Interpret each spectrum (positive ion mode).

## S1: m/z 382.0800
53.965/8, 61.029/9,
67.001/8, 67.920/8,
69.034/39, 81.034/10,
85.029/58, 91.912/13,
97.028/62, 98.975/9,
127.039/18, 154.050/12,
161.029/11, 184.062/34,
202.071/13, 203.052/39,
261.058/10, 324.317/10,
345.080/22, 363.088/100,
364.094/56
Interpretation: Fragments with one fitting formula: 154.050 C7H8NO3+, 127.039 C6H7O3+, 97.028 C5H5O2+, 85.029 C4H5O2+, 81.034 C5H5O+, 69.034 C4H5O+, 61.029 C2H5O2+. No confident formula. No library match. RT = 18 s

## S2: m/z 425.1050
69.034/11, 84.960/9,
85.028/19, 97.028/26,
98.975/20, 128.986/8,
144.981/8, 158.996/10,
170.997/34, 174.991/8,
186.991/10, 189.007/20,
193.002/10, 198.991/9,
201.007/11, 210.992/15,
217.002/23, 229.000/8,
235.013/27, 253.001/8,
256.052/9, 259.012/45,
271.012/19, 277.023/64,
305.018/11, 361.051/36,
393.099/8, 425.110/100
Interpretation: Fragments with one fitting formula: 97.028 C5H5O2+, 85.028 C4H5O2+, 69.034 C4H5O+. No confident formula. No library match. RT = 19 s

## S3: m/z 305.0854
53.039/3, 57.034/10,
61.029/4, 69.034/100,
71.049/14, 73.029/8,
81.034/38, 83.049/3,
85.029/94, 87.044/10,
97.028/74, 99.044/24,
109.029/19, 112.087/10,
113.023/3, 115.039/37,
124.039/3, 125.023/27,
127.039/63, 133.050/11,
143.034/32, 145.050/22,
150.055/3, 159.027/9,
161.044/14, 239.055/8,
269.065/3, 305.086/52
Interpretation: Tentative composition C12H17O9+. RT = 20 s.
Peak formulas, by exact mass: 57.034 C3H5O+; 61.029 C2H5O2+; 69.034 C4H5O+; 71.049 C4H7O+; 73.029 C3H5O2+; 81.034 C5H5O+; 85.029 C4H5O2+; 87.044 C4H7O2+; 97.028 C5H5O2+; 99.044 C5H7O2+; 109.029 C6H5O2+; 115.039 C5H7O3+; 125.023 C6H5O3+; 127.039 C6H7O3+; 133.050 C5H9O4+; 143.034 C6H7O4+; 145.050 C6H9O4+; 161.044 C6H9O5+; 239.055 C11H11O6+ (CH6O3 lost); 305.086 C12H17O9+ precursor

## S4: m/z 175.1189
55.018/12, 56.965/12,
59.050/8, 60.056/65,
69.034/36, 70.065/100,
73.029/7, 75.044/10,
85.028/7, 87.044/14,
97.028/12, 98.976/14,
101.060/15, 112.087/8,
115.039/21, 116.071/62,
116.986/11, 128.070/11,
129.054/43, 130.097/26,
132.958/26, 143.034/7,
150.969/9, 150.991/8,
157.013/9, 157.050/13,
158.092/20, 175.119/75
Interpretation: Tentatively Arginine, NC(N)=NCCCC(N)C(=O)O (C6H14N4O2, [M+H]+). RT = 21 s.
Possible structures for C6H14N4O2 [M+H]+ (probability): 56% Arginine, NC(N)=NCCCC(N)C(=O)O; 44% something else
Peak formulas, by exact mass: 55.018 C3H3O+; 59.050 C3H7O+; 69.034 C4H5O+; 70.065 C4H8N+; 73.029 C3H5O2+; 75.044 C3H7O2+; 85.028 C4H5O2+ (C2H10N4 lost); 87.044 C4H7O2+ (C2H8N4 lost); 112.087 C5H10N3+ (CH5NO2 lost); 116.071 C5H10NO2+ (CH5N3 lost); 130.097 C5H12N3O+ (CH3NO lost); 158.092 C6H12N3O2+ (NH3 lost); 175.119 C6H15N4O2+ precursor

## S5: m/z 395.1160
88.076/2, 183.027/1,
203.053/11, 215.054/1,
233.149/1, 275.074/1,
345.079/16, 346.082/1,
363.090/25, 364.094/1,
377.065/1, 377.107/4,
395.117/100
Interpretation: Losses from the precursor: CH4O to 363.090. Fragments with one fitting formula: 88.076 C4H10NO+. No confident formula. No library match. RT = 22 s

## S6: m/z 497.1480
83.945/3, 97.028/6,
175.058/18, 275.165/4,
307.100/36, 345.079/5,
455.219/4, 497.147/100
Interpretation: Tentative composition C17H30NaO15+. RT = 23 s.
Peak formulas, by exact mass: 97.028 C5H5O2+; 175.058 C5H12NaO5+; 307.100 C10H20NaO9+; 345.079 C12H18NaO10+; 497.147 C17H30NaO15+ precursor

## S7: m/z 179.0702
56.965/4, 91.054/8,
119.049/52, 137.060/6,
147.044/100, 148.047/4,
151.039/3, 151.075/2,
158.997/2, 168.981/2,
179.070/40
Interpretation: Tentatively Methyl 4-hydroxycinnamate, COC(=O)C=Cc1ccc(O)cc1 (C10H10O3, [M+H]+). RT = 23 s.
Possible structures for C10H10O3 [M+H]+ (probability): 65% Methyl 4-hydroxycinnamate, COC(=O)C=Cc1ccc(O)cc1; 4% methyl (2E)-3-(3-hydroxyphenyl)acrylate, COC(=O)C=Cc1cccc(O)c1; 31% something else
Peak formulas, by exact mass: 91.054 C7H7+ (C3H4O3 lost); 119.049 C8H7O+ (C2H4O2 lost); 137.060 C8H9O2+ (C2H2O lost); 147.044 C9H7O2+ (CH4O lost); 179.070 C10H11O3+ precursor

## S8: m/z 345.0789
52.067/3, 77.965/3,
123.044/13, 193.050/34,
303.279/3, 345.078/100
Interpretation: Fragments with one fitting formula: 123.044 C7H7O2+. Formula candidates: C12H18NaO10+ 0.46; C18H17O5S+ 0.19. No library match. RT = 25 s

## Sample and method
Organism: Mus musculus
MS platform: Q Exactive
Study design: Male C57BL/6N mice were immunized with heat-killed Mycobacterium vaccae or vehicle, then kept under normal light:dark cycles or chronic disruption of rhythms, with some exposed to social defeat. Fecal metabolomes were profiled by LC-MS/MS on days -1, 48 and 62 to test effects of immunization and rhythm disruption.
Strain: C57BL/6N
Social defeat: SD
Setting: chronic disruption of rhythms
Treatment: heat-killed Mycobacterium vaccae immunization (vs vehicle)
Latitude and longitude as deposited: 40.10 N, 107.25 W
Time: day -1
Method: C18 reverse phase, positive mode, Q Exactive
Material: feces
Title: ONR Primary - Stool
Accession: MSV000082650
